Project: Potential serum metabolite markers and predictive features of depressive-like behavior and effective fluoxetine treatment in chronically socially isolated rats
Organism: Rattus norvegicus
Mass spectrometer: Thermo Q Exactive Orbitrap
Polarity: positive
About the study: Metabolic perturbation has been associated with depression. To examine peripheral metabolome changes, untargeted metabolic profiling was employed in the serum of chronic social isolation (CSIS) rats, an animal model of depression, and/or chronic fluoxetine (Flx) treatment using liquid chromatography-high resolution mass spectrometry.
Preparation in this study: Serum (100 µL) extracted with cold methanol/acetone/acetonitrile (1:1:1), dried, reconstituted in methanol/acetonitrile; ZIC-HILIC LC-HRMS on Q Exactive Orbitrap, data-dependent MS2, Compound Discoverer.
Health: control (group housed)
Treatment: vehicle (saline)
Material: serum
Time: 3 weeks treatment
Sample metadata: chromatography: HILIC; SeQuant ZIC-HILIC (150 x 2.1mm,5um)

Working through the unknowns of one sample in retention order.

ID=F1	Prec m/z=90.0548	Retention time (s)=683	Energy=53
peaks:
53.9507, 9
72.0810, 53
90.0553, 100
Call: The ion is C3H8NO2+. This scan alone may not settle the call.

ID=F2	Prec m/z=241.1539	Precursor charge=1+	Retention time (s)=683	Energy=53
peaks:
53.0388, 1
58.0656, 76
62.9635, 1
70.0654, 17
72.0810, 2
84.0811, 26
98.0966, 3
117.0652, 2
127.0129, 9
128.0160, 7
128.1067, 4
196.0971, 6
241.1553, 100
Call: The ion is C12H21N2O3+. Class: Carboxylic acids and derivatives. This scan alone may not settle the call. Estimated probability 0.98.
Candidates for C12H21N2O3 [M]+, with the chance of each: N,N-dimethyl-prolyl-proline, C[N+]1(C)CCCC1C(=O)N1CCCC1C(=O)O: 0.29; something else: 0.71
Peak formulas, by exact mass: 58.0656: C3H8N+ (C9H13NO3 lost); 70.0654: C4H8N+ (C8H13NO3 lost); 84.0811: C5H10N+ (C7H11NO3 lost); 98.0966: C6H12N+ (C6H9NO3 lost); 128.1067: C7H14NO+ (C5H7NO2 lost); 196.0971: C10H14NO3+ (C2H7N lost); 241.1553: C12H21N2O3+ precursor

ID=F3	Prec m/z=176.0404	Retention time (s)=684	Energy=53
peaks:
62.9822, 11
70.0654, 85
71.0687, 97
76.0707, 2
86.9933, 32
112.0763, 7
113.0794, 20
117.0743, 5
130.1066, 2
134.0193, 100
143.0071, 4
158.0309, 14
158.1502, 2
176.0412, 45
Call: Neutral losses: H2O to 158.0309. Formula: undetermined. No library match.

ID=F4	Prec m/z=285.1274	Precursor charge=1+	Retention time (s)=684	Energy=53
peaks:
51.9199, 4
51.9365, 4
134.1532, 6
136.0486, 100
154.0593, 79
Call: [2M+Na]+ of C4H9N3O2; best candidate, uncertain: Creatine, CN(CC(=O)O)C(=N)N. Class: Carboxylic acids and derivatives. This ion alone may not settle the call. Estimated probability 0.62.
Peak formulas, by exact mass: 136.0486: C4H7N3NaO+ (C4H11N3O3 lost); 154.0593: C4H9N3NaO2+ (C4H9N3O2 lost)

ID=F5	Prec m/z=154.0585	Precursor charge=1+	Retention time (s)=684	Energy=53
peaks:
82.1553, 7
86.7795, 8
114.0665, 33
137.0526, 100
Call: The ion is C4H9N3NaO2+. This ion alone may not settle the call. Some main peaks are unassigned, so the spectrum may be mixed.

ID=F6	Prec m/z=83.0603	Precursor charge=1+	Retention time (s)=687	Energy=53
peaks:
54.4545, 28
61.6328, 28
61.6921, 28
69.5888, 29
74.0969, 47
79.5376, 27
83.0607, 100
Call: Best ion formula, uncertain: C4H7N2+. This scan alone may not settle the call. Some main peaks are unassigned, so the spectrum may be mixed.

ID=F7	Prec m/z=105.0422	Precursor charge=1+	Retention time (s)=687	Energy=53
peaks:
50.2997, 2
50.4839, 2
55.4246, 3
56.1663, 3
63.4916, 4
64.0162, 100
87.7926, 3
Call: Best ion formula, uncertain: C4H6N2Na+. This scan alone may not settle the call. Estimated probability 0.76.
Peak formulas, by exact mass: 64.0162: C2H3NNa+ (C2H3N lost)

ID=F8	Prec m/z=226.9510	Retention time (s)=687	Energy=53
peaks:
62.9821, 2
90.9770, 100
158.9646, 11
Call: Likely salt cluster ion: C3HO4F3Na3+. Estimated probability 0.97.

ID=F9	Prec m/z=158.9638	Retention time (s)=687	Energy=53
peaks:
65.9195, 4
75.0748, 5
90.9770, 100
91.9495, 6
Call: Likely inorganic or metal-containing ion. Estimated probability 0.65.

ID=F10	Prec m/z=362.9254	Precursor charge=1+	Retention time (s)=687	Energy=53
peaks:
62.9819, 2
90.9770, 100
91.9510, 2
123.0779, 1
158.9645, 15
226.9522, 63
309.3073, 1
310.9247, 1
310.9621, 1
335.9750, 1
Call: Likely inorganic or metal-containing ion. Estimated probability 0.80.

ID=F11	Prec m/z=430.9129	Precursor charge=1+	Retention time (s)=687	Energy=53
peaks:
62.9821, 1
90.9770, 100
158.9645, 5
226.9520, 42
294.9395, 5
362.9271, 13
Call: Likely inorganic or metal-containing ion. Estimated probability 0.80.

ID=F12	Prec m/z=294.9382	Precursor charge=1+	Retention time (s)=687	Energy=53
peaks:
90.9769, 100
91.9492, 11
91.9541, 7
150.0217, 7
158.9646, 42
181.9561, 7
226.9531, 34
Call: Likely inorganic or metal-containing ion. Estimated probability 0.80.

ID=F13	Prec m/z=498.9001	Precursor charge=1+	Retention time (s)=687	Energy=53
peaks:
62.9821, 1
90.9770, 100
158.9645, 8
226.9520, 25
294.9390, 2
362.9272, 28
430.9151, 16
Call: Likely inorganic or metal-containing ion. Estimated probability 0.80.

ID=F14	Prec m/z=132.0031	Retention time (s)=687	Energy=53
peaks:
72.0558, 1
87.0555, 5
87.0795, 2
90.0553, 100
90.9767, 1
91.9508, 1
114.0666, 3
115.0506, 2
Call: Formula: undetermined. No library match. The spectrum may be mixed.

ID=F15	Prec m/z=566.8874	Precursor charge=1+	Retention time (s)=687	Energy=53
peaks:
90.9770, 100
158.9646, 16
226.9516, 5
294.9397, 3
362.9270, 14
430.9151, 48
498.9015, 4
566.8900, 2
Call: Likely inorganic or metal-containing ion. Estimated probability 0.80.
